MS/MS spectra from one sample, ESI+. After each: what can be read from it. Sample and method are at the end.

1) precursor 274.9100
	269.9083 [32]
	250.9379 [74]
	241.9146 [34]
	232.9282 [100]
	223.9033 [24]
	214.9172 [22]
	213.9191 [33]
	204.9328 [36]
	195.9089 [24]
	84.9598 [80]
Likely inorganic or metal-containing ion. Estimated probability 0.80. Observed at 0.2 min.

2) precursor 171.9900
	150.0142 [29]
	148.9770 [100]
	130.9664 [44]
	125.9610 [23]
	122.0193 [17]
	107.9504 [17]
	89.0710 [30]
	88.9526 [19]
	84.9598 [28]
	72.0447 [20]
Reads as iron adduct ion (FeC2H9N2O2Na+). Estimated probability 0.91. Observed at 1.5 min.

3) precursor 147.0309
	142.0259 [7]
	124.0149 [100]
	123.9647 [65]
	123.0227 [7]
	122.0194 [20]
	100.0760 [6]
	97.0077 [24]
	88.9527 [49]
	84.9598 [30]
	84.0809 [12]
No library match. Formula: undetermined. Observed at 2.6 min.

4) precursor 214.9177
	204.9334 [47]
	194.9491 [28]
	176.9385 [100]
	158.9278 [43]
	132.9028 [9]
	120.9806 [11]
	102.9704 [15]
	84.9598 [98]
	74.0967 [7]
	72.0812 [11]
Likely inorganic or metal-containing ion. Estimated probability 0.80. Observed at 3.1 min.

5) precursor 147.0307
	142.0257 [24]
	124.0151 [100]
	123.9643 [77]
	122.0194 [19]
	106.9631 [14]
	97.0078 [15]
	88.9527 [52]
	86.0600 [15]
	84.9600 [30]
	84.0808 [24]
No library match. Formula: undetermined. Observed at 3.1 min.

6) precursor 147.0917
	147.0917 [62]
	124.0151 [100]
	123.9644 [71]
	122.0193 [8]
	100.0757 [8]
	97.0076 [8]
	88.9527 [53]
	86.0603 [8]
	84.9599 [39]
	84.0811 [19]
Best ion formula, uncertain: C9H11N2+. The call may need more than this one scan. Some main peaks are unassigned, so the spectrum may be mixed. Observed at 3.3 min.

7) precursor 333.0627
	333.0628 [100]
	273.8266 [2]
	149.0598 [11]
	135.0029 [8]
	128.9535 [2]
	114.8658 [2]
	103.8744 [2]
Composition C12H14N4NaO4S+; not identified further. Another ion of the same compound would help confirm this. Observed at 3.6 min.

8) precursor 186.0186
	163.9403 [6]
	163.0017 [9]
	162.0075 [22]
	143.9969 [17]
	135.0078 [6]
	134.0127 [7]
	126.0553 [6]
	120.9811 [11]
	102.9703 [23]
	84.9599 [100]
Reads as calcium adduct ion (CaC4H8N3O3+). Estimated probability 0.61. Observed at 3.6 min.

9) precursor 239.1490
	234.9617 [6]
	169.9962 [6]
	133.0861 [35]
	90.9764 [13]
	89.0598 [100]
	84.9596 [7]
Likely pentaethylene glycol, OCCOCCOCCOCCOCCO or a close isomer (C10H22O6, [M+H]+). Estimated probability 0.82. Observed at 3.7 min.
Candidates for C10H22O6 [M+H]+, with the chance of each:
0.44 pentaethylene glycol, OCCOCCOCCOCCOCCO
0.56 something else
Annotated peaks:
133.0861: C6H13O3+
89.0598: C4H9O2+

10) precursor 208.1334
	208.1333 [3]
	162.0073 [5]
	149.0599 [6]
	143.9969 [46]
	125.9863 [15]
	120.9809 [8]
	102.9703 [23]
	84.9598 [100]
Best ion formula, uncertain: C12H18NO2+. Some main peaks are unassigned, so the spectrum may be mixed. Observed at 3.8 min.

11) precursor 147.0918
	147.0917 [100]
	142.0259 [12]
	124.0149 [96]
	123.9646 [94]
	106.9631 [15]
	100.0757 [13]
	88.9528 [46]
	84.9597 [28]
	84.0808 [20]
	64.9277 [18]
Best ion formula, uncertain: C9H11N2+. The call may need more than this one scan. Some main peaks are unassigned, so the spectrum may be mixed. Observed at 3.8 min.

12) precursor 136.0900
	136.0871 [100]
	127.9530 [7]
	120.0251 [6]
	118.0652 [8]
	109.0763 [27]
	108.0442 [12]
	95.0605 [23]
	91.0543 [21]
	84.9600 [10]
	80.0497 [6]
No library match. Formula: undetermined. Observed at 3.8 min.

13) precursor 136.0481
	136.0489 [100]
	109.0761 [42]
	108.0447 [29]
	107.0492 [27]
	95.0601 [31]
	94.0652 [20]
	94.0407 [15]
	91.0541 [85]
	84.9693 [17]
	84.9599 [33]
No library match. Formula: undetermined. Observed at 3.9 min.

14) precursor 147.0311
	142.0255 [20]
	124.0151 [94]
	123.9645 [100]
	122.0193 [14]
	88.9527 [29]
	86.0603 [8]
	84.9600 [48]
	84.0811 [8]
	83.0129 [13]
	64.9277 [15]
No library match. Formula: undetermined. Observed at 4.1 min.

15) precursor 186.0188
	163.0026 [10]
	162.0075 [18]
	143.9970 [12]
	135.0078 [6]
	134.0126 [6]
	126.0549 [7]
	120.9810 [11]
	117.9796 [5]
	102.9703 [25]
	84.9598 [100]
Reads as calcium adduct ion (CaC4H8N3O3+). Estimated probability 0.61. Observed at 4.2 min.

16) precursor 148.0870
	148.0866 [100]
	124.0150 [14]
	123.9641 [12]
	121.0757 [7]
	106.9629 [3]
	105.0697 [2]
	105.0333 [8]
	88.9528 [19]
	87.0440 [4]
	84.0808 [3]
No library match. Formula: undetermined. Losses from the precursor: HCN to 121.0757. Observed at 4.3 min.

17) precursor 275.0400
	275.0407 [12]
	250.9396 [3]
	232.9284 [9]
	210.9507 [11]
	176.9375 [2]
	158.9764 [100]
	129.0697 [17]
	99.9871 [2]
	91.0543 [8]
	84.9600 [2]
Best ion formula, uncertain: C16H13Cl2+. Estimated probability 0.80. Observed at 4.5 min.
Annotated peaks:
275.0407: precursor
158.9764: C7H5Cl2+
129.0697: C10H9+
91.0543: C7H7+

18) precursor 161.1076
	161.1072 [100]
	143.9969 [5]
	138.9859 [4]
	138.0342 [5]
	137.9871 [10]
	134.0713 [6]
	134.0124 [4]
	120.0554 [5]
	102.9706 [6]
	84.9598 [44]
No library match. Formula: undetermined. Observed at 4.8 min.

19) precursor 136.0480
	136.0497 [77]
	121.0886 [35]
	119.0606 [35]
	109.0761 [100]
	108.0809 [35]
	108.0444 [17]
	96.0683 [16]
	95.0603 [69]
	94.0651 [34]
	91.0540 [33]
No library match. Formula: undetermined. Observed at 4.9 min.

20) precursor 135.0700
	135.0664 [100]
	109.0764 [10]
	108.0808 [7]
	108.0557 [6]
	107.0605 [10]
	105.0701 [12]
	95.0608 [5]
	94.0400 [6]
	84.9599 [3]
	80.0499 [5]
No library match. Formula: undetermined. Observed at 5.0 min.

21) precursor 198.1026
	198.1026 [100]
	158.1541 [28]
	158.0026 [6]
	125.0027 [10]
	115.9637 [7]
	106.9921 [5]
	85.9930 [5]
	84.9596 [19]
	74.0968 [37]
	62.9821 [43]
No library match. Formula: undetermined. Observed at 5.0 min.

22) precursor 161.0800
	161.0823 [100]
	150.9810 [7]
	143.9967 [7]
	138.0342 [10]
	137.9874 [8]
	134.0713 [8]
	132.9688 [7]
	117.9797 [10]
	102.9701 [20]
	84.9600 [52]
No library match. Formula: undetermined. Observed at 5.0 min.

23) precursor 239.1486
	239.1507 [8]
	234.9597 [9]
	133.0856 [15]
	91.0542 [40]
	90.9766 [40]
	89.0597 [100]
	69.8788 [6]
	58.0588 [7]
Likely pentaethylene glycol, OCCOCCOCCOCCOCCO or a close isomer (C10H22O6, [M+H]+). Estimated probability 0.77. Observed at 5.0 min.
Candidates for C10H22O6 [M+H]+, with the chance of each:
0.41 pentaethylene glycol, OCCOCCOCCOCCOCCO
0.59 something else
Annotated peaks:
239.1507: precursor
133.0856: C6H13O3+
91.0542: C7H7+
89.0597: C4H9O2+

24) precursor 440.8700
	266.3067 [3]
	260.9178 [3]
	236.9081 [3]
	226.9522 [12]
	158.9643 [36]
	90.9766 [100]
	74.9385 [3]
Likely inorganic or metal-containing ion. Estimated probability 0.80. Observed at 5.2 min.

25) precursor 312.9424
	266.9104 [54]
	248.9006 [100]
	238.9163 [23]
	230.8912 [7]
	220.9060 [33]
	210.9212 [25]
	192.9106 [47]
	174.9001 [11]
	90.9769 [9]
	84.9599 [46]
Likely inorganic or metal-containing ion. Estimated probability 0.80. Observed at 5.4 min.

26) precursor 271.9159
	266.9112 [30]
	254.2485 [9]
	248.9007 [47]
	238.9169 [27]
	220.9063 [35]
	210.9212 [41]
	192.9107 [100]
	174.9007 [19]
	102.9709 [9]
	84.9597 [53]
Likely inorganic or metal-containing ion. Estimated probability 0.80. Observed at 5.4 min.

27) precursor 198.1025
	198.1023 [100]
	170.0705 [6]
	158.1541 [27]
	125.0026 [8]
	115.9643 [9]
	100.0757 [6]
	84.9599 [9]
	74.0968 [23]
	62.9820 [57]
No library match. Formula: undetermined. Observed at 5.5 min.

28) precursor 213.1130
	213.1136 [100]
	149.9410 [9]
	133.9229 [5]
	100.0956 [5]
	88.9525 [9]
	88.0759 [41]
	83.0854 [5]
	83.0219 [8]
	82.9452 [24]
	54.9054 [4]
Best ion formula, uncertain: C11H17O4+. A better scan would help confirm this. Observed at 5.6 min.

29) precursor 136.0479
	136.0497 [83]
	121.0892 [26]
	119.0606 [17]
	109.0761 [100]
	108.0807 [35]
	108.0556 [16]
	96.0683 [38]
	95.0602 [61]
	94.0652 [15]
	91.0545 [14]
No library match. Formula: undetermined. Observed at 5.8 min.

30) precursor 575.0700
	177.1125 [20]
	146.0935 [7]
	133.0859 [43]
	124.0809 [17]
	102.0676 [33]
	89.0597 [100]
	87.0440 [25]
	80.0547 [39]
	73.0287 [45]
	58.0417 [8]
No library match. Formula: undetermined. Observed at 5.9 min.

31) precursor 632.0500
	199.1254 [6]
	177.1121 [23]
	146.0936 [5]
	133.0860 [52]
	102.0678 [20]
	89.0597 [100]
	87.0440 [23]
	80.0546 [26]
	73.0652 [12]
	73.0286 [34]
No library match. Formula: undetermined. Observed at 6.0 min.

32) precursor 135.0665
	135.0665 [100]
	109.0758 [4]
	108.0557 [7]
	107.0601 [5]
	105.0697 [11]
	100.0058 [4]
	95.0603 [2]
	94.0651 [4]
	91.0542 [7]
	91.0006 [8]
Best ion formula, uncertain: C6H7N4+. Observed at 6.3 min.

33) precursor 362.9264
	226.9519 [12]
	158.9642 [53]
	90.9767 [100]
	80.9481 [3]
Reads as salt cluster ion (C5H5O10Na6+). Estimated probability 0.94. Observed at 6.5 min.

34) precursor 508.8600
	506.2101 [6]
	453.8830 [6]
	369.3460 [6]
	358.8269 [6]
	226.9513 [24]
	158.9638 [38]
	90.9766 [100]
Likely inorganic or metal-containing ion. Estimated probability 0.80. Observed at 6.5 min.

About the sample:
Mass spectrometer: Q Exactive
This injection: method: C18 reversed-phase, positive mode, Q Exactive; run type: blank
Data set: SEED - Hyperbaric
